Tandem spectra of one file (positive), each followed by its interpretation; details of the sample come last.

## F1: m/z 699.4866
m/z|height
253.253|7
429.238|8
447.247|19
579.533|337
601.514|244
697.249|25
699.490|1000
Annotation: Likely formula C37H73O8P ([M+Na]+, ion C37H73NaO8P+). Likely class: Glycerophospholipids. Confidence 0.80. tR 675 s.
Annotated peaks: 699.490 = C37H73NaO8P+ (precursor); 601.514 = C37H70NaO4+ loss of H3PO4; 579.533 = C35H72NaO4+; 447.247 = C20H41NaO7P+

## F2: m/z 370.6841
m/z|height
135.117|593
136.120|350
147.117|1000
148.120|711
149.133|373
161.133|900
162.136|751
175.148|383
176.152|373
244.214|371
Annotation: By mass alone: 161.133 C12H17+, 149.133 C11H17+, 147.117 C11H15+, 135.117 C10H15+. Formula: undetermined. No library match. tR 655 s.

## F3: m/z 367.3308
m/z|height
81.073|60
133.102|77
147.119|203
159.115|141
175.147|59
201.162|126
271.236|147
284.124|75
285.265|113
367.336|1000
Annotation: By mass alone: 133.102 C10H13+. Formula: undetermined. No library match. tR 619 s.

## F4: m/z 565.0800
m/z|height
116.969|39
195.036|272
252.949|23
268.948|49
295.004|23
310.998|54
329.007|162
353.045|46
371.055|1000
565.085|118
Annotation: Tentative formulas, best first: C16H27N2O16P2+ (score 0.10, explains 94%). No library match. tR 677 s.

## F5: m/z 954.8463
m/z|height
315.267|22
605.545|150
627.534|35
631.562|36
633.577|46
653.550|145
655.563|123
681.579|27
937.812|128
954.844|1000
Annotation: The ion is C61H112NO6+. A better scan would help confirm this. tR 646 s.

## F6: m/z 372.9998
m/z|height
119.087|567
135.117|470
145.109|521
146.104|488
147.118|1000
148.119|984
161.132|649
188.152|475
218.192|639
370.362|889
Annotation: By mass alone: 135.117 C10H15+. Formula: undetermined. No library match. tR 655 s.

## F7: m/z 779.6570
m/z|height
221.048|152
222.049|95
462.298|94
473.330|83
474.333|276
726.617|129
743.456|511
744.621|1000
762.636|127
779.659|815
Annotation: Losses from the precursor: NH3 to 762.636, H2O + NH3 to 744.621. Formula: undetermined. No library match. tR 717 s.

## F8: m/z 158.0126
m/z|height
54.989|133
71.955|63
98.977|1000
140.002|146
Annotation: Reads as inorganic or metal-containing ion. Confidence 0.80. tR 801 s.

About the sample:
Sample origin: Homo sapiens
Method: QTOF positive mode
Material: plasma
Study: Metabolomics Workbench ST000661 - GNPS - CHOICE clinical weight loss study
